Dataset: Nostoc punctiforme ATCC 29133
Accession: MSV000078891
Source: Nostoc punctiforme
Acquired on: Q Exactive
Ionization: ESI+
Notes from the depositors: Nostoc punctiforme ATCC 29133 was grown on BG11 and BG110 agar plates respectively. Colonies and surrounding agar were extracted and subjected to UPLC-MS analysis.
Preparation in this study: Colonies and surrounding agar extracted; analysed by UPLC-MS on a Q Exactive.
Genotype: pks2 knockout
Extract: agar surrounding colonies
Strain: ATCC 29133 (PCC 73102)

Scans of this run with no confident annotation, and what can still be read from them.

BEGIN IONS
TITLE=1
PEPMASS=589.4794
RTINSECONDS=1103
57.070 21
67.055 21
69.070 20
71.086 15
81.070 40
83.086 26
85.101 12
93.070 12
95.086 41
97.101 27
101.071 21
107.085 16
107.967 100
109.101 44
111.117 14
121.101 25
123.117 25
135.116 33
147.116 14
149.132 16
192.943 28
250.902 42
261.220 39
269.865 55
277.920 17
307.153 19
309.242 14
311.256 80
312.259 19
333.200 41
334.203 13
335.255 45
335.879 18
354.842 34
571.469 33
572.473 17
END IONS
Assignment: Low-mass fragments fit 149.132 C11H17+, 147.116 C11H15+, 135.116 C10H15+, 123.117 C9H15+, 121.101 C9H13+, 111.117 C8H15+, 109.101 C8H13+, 107.085 C8H11+, 101.071 C4H9N2O+, 97.101 C7H13+, 95.086 C7H11+, 93.070 C7H9+, 85.101 C6H13+, 83.086 C6H11+, 81.070 C6H9+, 71.086 C5H11+, 69.070 C5H9+, 67.055 C5H7+, 57.070 C4H9+.

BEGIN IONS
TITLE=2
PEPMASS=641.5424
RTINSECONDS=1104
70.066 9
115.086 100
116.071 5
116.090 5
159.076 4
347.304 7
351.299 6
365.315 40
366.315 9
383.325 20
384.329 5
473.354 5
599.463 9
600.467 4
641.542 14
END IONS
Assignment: Low-mass fragments fit 115.086 C5H11N2O+, 70.066 C4H8N+.

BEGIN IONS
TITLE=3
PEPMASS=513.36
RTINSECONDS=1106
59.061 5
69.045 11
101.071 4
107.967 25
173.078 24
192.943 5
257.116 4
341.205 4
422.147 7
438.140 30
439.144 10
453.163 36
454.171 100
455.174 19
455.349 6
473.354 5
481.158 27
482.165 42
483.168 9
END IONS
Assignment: Low-mass fragments fit 69.045 C3H5N2+, 59.061 C2H7N2+.

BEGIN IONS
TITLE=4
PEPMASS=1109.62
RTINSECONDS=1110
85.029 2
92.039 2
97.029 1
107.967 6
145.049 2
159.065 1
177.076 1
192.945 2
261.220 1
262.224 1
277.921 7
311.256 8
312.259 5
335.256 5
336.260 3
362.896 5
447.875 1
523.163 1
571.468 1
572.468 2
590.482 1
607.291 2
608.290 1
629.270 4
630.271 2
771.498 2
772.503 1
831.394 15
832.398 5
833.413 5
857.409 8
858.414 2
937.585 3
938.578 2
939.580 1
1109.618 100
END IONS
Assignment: Low-mass fragments fit 97.029 C5H5O2+, 85.029 C4H5O2+.

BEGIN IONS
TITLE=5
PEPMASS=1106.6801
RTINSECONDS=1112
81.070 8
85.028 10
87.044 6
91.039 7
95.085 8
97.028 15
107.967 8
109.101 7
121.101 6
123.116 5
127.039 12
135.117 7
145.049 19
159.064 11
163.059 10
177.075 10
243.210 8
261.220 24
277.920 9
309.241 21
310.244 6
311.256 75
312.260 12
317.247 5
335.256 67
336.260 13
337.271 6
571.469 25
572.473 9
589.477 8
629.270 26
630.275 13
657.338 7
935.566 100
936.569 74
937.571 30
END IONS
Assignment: Low-mass fragments fit 135.117 C10H15+, 123.116 C9H15+, 121.101 C9H13+, 109.101 C8H13+, 97.028 C5H5O2+, 95.085 C7H11+, 91.039 C3H7O3+, 87.044 C4H7O2+, 85.028 C4H5O2+, 81.070 C6H9+.

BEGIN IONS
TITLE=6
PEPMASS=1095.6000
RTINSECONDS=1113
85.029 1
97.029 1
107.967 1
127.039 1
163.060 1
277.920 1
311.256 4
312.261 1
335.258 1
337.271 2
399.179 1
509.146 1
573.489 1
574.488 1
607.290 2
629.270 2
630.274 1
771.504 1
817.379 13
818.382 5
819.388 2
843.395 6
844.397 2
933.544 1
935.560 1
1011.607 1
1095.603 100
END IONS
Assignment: Low-mass fragments fit 97.029 C5H5O2+, 85.029 C4H5O2+.

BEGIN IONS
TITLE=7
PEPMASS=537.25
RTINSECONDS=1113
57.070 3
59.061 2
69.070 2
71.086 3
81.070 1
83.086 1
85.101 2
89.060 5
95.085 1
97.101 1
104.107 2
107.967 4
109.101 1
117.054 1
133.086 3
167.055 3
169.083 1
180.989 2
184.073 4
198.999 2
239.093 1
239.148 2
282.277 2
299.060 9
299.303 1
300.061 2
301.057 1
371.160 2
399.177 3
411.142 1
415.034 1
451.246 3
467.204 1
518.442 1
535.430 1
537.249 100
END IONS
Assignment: Low-mass fragments fit 117.054 C5H9O3+, 109.101 C8H13+, 104.107 C5H14NO+, 97.101 C7H13+, 95.085 C7H11+, 89.060 C4H9O2+, 85.101 C6H13+, 83.086 C6H11+, 81.070 C6H9+, 71.086 C5H11+, 69.070 C5H9+, 59.061 C2H7N2+, 57.070 C4H9+. Possible markers: 104.107 (choline), 89.060 (polyethylene glycol unit).

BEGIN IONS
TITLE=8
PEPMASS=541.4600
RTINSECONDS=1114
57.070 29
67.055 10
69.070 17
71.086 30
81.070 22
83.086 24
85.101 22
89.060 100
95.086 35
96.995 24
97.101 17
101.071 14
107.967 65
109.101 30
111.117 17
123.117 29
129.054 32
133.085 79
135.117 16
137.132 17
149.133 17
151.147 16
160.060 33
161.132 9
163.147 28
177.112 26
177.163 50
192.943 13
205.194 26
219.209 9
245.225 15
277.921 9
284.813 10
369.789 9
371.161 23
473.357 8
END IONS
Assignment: Low-mass fragments fit 163.147 C12H19+, 161.132 C12H17+, 149.133 C11H17+, 137.132 C10H17+, 135.117 C10H15+, 123.117 C9H15+, 111.117 C8H15+, 109.101 C8H13+, 101.071 C4H9N2O+, 97.101 C7H13+, 95.086 C7H11+, 89.060 C4H9O2+, 85.101 C6H13+, 83.086 C6H11+, 81.070 C6H9+, 71.086 C5H11+, 69.070 C5H9+, 67.055 C5H7+, 57.070 C4H9+. Possible markers: 89.060 (polyethylene glycol unit).
